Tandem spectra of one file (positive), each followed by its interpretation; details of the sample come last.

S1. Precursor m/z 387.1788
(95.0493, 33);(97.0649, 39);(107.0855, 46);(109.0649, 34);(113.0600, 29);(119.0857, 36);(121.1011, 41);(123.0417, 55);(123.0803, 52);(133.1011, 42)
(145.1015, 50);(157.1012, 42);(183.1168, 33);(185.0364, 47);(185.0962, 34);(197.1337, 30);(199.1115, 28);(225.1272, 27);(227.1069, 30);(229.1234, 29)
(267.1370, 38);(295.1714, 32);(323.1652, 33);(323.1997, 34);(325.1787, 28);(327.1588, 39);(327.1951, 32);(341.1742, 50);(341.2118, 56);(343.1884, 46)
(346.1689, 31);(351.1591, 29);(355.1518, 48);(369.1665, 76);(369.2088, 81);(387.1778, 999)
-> Ion C20H28NaO6+, likely [M+Na]+ of C20H28O6; structure open. This scan alone may not settle the call. Estimated probability 0.81. tR 8.2 min.
Assigned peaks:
95.0493: C6H7O+
97.0649: C6H9O+
107.0855: C8H11+
109.0649: C7H9O+
113.0600: C6H9O2+
119.0857: C9H11+
121.1011: C9H13+
123.0417: C5H8NaO2+
133.1011: C10H13+
145.1015: C11H13+
157.1012: C12H13+
183.1168: C14H15+
185.0962: C13H13O+
199.1115: C14H15O+ (C6H13NaO5 lost)
225.1272: C16H17O+ (C4H11NaO5 lost)
227.1069: C15H15O2+ (C5H13NaO4 lost)
229.1234: C15H17O2+ (C5H11NaO4 lost)
327.1588: C20H23O4+ (H5NaO2 lost)
343.1884: C19H28NaO4+ (CO2 lost)
355.1518: C19H24NaO5+ (CH4O lost)
369.1665: C20H26NaO5+ (H2O lost)
387.1778: C20H28NaO6+ (precursor)

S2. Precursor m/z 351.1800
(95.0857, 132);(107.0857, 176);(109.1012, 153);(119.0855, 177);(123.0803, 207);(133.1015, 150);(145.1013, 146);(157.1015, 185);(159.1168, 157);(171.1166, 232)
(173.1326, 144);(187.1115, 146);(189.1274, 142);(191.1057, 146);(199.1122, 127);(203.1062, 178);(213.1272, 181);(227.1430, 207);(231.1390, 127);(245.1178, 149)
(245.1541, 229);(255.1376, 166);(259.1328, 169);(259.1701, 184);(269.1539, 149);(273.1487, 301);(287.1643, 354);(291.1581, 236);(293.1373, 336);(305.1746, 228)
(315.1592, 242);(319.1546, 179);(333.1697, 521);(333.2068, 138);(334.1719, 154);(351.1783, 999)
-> Neutral losses: H2O to 333.1697, 2 H2O to 315.1592, C2H4O2 to 291.1581, CH2O2 + H2O to 287.1643. Fragments with one fitting formula: 173.1326 C13H17+, 171.1166 C13H15+, 159.1168 C12H15+, 157.1015 C12H13+, 145.1013 C11H13+, 133.1015 C10H13+, 119.0855 C9H11+, 109.1012 C8H13+, 107.0857 C8H11+, 95.0857 C7H11+. No confident formula. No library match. tR 8.0 min.

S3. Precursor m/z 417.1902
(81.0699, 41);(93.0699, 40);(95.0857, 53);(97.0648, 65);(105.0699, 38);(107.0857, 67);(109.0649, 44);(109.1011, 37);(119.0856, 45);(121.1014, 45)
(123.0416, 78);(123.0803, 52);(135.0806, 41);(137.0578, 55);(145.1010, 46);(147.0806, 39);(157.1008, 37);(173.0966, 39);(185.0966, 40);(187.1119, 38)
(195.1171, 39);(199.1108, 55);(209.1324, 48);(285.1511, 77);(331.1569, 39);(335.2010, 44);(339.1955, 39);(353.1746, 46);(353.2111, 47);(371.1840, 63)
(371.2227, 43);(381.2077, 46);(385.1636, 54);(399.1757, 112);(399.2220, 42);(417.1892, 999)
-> Best ion formula, uncertain: C23H29O7+. This scan alone may not settle the call. Estimated probability 0.79. tR 8.1 min.
Assigned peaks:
81.0699: C6H9+
93.0699: C7H9+
95.0857: C7H11+
97.0648: C6H9O+
105.0699: C8H9+
107.0857: C8H11+
109.0649: C7H9O+
109.1011: C8H13+
119.0856: C9H11+
121.1014: C9H13+
135.0806: C9H11O+
145.1010: C11H13+
147.0806: C10H11O+
157.1008: C12H13+
173.0966: C12H13O+
185.0966: C13H13O+
187.1119: C13H15O+
195.1171: C15H15+
199.1108: C14H15O+
209.1324: C16H17+
339.1955: C22H27O3+ (CH2O4 lost)
353.1746: C22H25O4+ (CH2O2 + H2O lost)
385.1636: C22H25O6+ (CH4O lost)
417.1892: C23H29O7+ (precursor)

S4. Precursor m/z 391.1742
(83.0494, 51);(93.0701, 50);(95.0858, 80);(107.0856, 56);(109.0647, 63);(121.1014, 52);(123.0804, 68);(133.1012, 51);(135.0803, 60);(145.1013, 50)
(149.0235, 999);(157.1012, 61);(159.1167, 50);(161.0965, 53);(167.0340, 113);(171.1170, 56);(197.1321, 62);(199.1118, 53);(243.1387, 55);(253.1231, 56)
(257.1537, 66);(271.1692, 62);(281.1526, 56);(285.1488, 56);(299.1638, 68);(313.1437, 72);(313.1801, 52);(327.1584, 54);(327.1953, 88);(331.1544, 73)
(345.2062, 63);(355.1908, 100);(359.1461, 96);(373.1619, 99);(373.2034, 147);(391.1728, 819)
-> Fragments with one fitting formula: 171.1170 C13H15+, 157.1012 C12H13+, 135.0803 C9H11O+, 133.1012 C10H13+, 121.1014 C9H13+, 109.0647 C7H9O+, 107.0856 C8H11+, 95.0858 C7H11+, 93.0701 C7H9+, 83.0494 C5H7O+. Candidate ion formulas, none certain: C21H27O7+, score 0.50. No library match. tR 8.0 min.

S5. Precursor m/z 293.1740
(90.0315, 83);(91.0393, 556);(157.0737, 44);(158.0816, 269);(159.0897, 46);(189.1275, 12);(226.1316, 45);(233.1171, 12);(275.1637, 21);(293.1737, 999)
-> Best ion formula, uncertain: C17H25O4+. This scan alone may not settle the call. Estimated probability 0.87. tR 8.1 min.
Assigned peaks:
91.0393: C3H7O3+
293.1737: C17H25O4+ (precursor)

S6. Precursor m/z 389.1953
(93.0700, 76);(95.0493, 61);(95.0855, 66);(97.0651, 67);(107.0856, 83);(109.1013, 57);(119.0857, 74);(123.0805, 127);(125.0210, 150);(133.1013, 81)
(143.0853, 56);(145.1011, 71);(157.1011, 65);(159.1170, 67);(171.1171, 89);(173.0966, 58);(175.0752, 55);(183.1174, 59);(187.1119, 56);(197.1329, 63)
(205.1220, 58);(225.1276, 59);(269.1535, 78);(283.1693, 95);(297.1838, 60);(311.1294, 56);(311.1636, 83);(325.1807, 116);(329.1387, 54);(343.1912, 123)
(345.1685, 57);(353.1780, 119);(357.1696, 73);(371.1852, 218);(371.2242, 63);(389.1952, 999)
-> Composition C22H29O6+; not identified further. This scan alone may not settle the call. Estimated probability 0.96. tR 8.3 min.
Assigned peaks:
93.0700: C7H9+
95.0493: C6H7O+
95.0855: C7H11+
97.0651: C6H9O+
107.0856: C8H11+
109.1013: C8H13+
119.0857: C9H11+
133.1013: C10H13+
143.0853: C11H11+
145.1011: C11H13+
157.1011: C12H13+
159.1170: C12H15+
171.1171: C13H15+
173.0966: C12H13O+
175.0752: C11H11O2+
183.1174: C14H15+
187.1119: C13H15O+
197.1329: C15H17+ (C7H12O6 lost)
205.1220: C13H17O2+ (C9H12O4 lost)
225.1276: C16H17O+ (C6H12O5 lost)
269.1535: C18H21O2+ (C4H8O4 lost)
283.1693: C19H23O2+ (C3H6O4 lost)
311.1636: C20H23O3+ (C2H6O3 lost)
325.1807: C21H25O3+ (CH2O2 + H2O lost)
329.1387: C19H21O5+ (C3H8O lost)
343.1912: C21H27O4+ (CH2O2 lost)
357.1696: C21H25O5+ (CH4O lost)
371.1852: C22H27O5+ (H2O lost)
389.1952: C22H29O6+ (precursor)

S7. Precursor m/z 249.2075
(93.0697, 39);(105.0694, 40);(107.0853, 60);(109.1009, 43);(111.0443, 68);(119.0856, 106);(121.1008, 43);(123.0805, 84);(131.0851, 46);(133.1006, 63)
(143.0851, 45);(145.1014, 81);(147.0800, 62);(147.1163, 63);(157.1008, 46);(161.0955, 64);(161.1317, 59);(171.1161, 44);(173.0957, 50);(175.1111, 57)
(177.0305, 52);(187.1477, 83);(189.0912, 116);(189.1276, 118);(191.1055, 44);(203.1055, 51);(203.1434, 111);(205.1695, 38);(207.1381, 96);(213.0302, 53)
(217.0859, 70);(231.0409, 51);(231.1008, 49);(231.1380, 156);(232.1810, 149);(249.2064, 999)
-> Neutral losses: NH3 to 232.1810. No confident formula. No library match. tR 8.4 min.

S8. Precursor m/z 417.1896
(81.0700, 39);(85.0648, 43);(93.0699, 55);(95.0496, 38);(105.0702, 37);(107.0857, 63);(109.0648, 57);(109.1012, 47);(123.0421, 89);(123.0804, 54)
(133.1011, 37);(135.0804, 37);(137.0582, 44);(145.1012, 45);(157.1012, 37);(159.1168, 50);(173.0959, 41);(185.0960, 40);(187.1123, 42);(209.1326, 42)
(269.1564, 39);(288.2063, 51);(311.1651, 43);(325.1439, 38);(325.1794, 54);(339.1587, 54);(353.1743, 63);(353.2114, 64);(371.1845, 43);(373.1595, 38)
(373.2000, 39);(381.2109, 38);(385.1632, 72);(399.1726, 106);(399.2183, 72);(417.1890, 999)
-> Best ion formula, uncertain: C23H29O7+. This scan alone may not settle the call. Estimated probability 0.74. tR 8.2 min.
Assigned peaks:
81.0700: C6H9+
85.0648: C5H9O+
93.0699: C7H9+
95.0496: C6H7O+
105.0702: C8H9+
107.0857: C8H11+
109.0648: C7H9O+
109.1012: C8H13+
133.1011: C10H13+
135.0804: C9H11O+
145.1012: C11H13+
157.1012: C12H13+
159.1168: C12H15+
173.0959: C12H13O+
185.0960: C13H13O+
187.1123: C13H15O+
209.1326: C16H17+
311.1651: C20H23O3+ (C3H6O4 lost)
325.1439: C20H21O4+ (C3H8O3 lost)
325.1794: C21H25O3+ (C2H4O4 lost)
339.1587: C21H23O4+ (C2H6O3 lost)
353.1743: C22H25O4+ (CH2O2 + H2O lost)
371.1845: C22H27O5+ (CH2O2 lost)
417.1890: C23H29O7+ (precursor)

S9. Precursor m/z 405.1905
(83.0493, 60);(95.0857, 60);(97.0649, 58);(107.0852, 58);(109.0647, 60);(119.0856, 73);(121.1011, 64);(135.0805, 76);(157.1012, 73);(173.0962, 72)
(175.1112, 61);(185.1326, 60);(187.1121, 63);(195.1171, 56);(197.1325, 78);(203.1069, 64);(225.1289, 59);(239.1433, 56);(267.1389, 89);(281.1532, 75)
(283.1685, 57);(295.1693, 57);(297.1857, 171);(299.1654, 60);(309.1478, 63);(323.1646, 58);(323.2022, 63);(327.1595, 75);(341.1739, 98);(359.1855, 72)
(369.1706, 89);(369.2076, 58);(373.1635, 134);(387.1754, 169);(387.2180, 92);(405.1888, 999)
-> Ion C22H29O7+, likely [M+H]+ of C22H28O7; structure open. Estimated probability 0.72. tR 8.0 min.
Assigned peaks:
83.0493: C5H7O+
95.0857: C7H11+
97.0649: C6H9O+
107.0852: C8H11+
109.0647: C7H9O+
119.0856: C9H11+
121.1011: C9H13+
135.0805: C9H11O+
157.1012: C12H13+
173.0962: C12H13O+
175.1112: C12H15O+
185.1326: C14H17+
187.1121: C13H15O+
195.1171: C15H15+
197.1325: C15H17+
203.1069: C13H15O2+
239.1433: C17H19O+ (C5H10O6 lost)
267.1389: C18H19O2+ (C4H10O5 lost)
281.1532: C19H21O2+ (C3H8O5 lost)
283.1685: C19H23O2+ (C3H6O5 lost)
295.1693: C20H23O2+ (C2H6O5 lost)
297.1857: C20H25O2+ (C2H4O5 lost)
309.1478: C20H21O3+ (C2H8O4 lost)
323.1646: C21H23O3+ (CH6O4 lost)
327.1595: C20H23O4+ (C2H6O3 lost)
359.1855: C21H27O5+ (CH2O2 lost)
369.1706: C22H25O5+ (2 H2O lost)
405.1888: C22H29O7+ (precursor)

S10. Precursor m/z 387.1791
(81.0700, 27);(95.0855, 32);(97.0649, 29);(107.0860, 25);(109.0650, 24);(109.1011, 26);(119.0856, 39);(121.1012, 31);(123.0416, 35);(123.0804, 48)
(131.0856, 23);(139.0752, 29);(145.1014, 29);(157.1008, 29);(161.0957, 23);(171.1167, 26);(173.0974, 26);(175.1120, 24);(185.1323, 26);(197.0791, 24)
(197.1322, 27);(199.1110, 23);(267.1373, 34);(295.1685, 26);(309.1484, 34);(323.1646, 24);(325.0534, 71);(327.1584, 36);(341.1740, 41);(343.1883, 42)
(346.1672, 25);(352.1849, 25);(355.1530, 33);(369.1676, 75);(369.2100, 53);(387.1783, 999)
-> Best ion formula, uncertain: C20H28NaO6+. This scan alone may not settle the call. Estimated probability 0.70. tR 8.0 min.
Assigned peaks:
81.0700: C6H9+
95.0855: C7H11+
97.0649: C6H9O+
107.0860: C8H11+
109.0650: C7H9O+
109.1011: C8H13+
119.0856: C9H11+
121.1012: C9H13+
123.0416: C5H8NaO2+
131.0856: C10H11+
139.0752: C8H11O2+
145.1014: C11H13+
157.1008: C12H13+
161.0957: C11H13O+
171.1167: C13H15+
175.1120: C12H15O+
185.1323: C14H17+
197.0791: C8H14NaO4+ (C12H14O2 lost)
197.1322: C15H17+ (C5H11NaO6 lost)
199.1110: C14H15O+ (C6H13NaO5 lost)
267.1373: C18H19O2+ (C2H9NaO4 lost)
295.1685: C20H23O2+ (H5NaO4 lost)
309.1484: C20H21O3+ (H7NaO3 lost)
327.1584: C20H23O4+ (H5NaO2 lost)
343.1883: C19H28NaO4+ (CO2 lost)
369.1676: C20H26NaO5+ (H2O lost)
387.1783: C20H28NaO6+ (precursor)

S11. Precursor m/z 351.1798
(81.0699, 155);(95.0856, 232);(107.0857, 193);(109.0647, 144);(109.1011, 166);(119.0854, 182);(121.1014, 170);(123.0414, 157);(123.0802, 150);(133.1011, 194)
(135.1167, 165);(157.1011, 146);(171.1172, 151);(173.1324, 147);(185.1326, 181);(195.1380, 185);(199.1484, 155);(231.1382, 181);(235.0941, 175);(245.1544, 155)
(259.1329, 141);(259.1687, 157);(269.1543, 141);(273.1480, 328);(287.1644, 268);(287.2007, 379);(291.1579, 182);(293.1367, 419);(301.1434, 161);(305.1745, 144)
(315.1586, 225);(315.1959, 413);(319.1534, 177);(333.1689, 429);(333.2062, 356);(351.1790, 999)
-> Ion C19H27O6+, likely [M+H]+ of C19H26O6; structure open. Estimated probability 0.83. tR 8.2 min.
Assigned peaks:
81.0699: C6H9+
95.0856: C7H11+
107.0857: C8H11+
109.0647: C7H9O+
109.1011: C8H13+
119.0854: C9H11+
121.1014: C9H13+
133.1011: C10H13+
135.1167: C10H15+
157.1011: C12H13+ (C7H14O6 lost)
171.1172: C13H15+ (C6H12O6 lost)
173.1324: C13H17+ (C6H10O6 lost)
185.1326: C14H17+ (C5H10O6 lost)
195.1380: C12H19O2+ (C7H8O4 lost)
199.1484: C15H19+ (C4H8O6 lost)
231.1382: C15H19O2+ (C4H8O4 lost)
245.1544: C16H21O2+ (C3H6O4 lost)
259.1329: C16H19O3+ (C3H8O3 lost)
259.1687: C17H23O2+ (C2H4O4 lost)
269.1543: C18H21O2+ (CH6O4 lost)
273.1480: C17H21O3+ (C2H6O3 lost)
287.1644: C18H23O3+ (CH2O2 + H2O lost)
301.1434: C18H21O4+ (CH6O2 lost)
305.1745: C18H25O4+ (CH2O2 lost)
315.1586: C19H23O4+ (2 H2O lost)
319.1534: C18H23O5+ (CH4O lost)
333.1689: C19H25O5+ (H2O lost)
351.1790: C19H27O6+ (precursor)

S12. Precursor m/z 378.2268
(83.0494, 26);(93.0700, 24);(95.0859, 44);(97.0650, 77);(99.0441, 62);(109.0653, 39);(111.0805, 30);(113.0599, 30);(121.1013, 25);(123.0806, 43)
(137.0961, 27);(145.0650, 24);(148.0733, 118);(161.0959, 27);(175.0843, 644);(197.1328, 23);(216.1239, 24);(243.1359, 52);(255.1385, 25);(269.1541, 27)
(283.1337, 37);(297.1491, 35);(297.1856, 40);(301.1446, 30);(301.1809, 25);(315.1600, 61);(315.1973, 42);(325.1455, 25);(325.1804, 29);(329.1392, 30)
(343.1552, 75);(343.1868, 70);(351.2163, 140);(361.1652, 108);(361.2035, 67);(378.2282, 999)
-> Composition C21H32NO5+; not identified further. This scan alone may not settle the call. Estimated probability 0.94. tR 8.2 min.
Assigned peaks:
83.0494: C5H7O+
95.0859: C7H11+
97.0650: C6H9O+
99.0441: C5H7O2+
109.0653: C7H9O+
111.0805: C7H11O+
113.0599: C6H9O2+
137.0961: C9H13O+
161.0959: C11H13O+
269.1541: C18H21O2+ (C3H11NO3 lost)
283.1337: C18H19O3+ (C3H13NO2 lost)
297.1491: C19H21O3+ (C2H11NO2 lost)
297.1856: C20H25O2+ (CH7NO3 lost)
301.1446: C18H21O4+ (C3H11NO lost)
315.1600: C19H23O4+ (C2H9NO lost)
325.1804: C21H25O3+ (2 H2O + NH3 lost)
351.2163: C20H31O5+ (HCN lost)
378.2282: C21H32NO5+ (precursor)

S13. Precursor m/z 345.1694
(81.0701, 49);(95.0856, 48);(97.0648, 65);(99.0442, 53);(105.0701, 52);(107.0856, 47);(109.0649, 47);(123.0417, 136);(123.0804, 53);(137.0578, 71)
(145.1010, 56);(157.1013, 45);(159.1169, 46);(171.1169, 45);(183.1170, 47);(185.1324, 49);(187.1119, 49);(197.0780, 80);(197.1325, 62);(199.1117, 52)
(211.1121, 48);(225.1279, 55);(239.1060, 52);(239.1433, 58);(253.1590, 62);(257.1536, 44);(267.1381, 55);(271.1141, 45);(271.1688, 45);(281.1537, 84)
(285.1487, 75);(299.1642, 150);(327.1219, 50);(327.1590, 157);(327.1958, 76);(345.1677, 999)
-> Neutral losses: H2O to 327.1590, CH2O2 to 299.1642, C2H4O2 to 285.1487, CH2O2 + H2O to 281.1537. Fragments with one fitting formula: 171.1169 C13H15+, 159.1169 C12H15+, 157.1013 C12H13+, 145.1010 C11H13+, 109.0649 C7H9O+, 107.0856 C8H11+, 105.0701 C8H9+, 99.0442 C5H7O2+, 97.0648 C6H9O+, 95.0856 C7H11+, 81.0701 C6H9+. No confident formula. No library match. tR 8.0 min.

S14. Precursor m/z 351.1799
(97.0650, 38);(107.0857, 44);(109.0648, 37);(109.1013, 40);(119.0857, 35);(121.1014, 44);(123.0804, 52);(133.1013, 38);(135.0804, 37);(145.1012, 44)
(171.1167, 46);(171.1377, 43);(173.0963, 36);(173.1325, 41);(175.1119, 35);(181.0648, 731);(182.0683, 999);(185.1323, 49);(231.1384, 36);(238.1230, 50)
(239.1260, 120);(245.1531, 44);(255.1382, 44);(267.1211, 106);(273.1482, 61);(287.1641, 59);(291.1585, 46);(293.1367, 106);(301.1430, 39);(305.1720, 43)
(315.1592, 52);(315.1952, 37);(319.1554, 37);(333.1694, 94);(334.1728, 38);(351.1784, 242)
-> Best ion formula, uncertain: C19H27O6+. This spectrum alone may not be enough to confirm it. tR 8.3 min.

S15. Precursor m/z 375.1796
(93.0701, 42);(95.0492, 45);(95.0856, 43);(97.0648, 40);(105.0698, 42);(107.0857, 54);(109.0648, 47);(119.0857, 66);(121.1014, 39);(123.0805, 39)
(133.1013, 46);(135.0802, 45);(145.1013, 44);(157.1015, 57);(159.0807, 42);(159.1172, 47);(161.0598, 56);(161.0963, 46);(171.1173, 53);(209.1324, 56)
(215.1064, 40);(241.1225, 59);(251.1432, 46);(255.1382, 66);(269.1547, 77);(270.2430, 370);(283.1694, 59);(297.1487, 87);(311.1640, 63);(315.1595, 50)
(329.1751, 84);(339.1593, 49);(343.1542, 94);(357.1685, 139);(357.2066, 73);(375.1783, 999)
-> Composition C21H27O6+; not identified further. This scan alone may not settle the call. Estimated probability 0.97. tR 8.3 min.
Assigned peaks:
93.0701: C7H9+
95.0492: C6H7O+
95.0856: C7H11+
97.0648: C6H9O+
105.0698: C8H9+
107.0857: C8H11+
109.0648: C7H9O+
119.0857: C9H11+
121.1014: C9H13+
133.1013: C10H13+
135.0802: C9H11O+
145.1013: C11H13+
157.1015: C12H13+
159.0807: C11H11O+
159.1172: C12H15+
161.0598: C10H9O2+
161.0963: C11H13O+
171.1173: C13H15+
209.1324: C16H17+ (C5H10O6 lost)
215.1064: C14H15O2+ (C7H12O4 lost)
241.1225: C16H17O2+ (C5H10O4 lost)
251.1432: C18H19O+ (C3H8O5 lost)
255.1382: C17H19O2+ (C4H8O4 lost)
269.1547: C18H21O2+ (C3H6O4 lost)
283.1694: C19H23O2+ (C2H4O4 lost)
297.1487: C19H21O3+ (C2H6O3 lost)
311.1640: C20H23O3+ (CH2O2 + H2O lost)
315.1595: C19H23O4+ (C2H4O2 lost)
329.1751: C20H25O4+ (CH2O2 lost)
339.1593: C21H23O4+ (2 H2O lost)
343.1542: C20H23O5+ (CH4O lost)
375.1783: C21H27O6+ (precursor)

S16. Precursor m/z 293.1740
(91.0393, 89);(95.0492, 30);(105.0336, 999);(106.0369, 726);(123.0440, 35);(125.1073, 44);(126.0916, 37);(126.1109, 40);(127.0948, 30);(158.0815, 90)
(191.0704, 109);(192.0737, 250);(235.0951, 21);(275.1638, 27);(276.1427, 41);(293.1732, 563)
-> Best ion formula, uncertain: C17H25O4+. This scan alone may not settle the call. Estimated probability 0.61. tR 8.2 min.
Assigned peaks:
91.0393: C3H7O3+
105.0336: C7H5O+ (C10H20O3 lost)
191.0704: C11H11O3+ (C6H14O lost)
293.1732: C17H25O4+ (precursor)

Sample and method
Source given for the study: environmental samples
Instrument: Q Exactive
Sample metadata: material: seawater dissolved organic matter extract; extract: PPL solid-phase extraction, methanol eluate
Data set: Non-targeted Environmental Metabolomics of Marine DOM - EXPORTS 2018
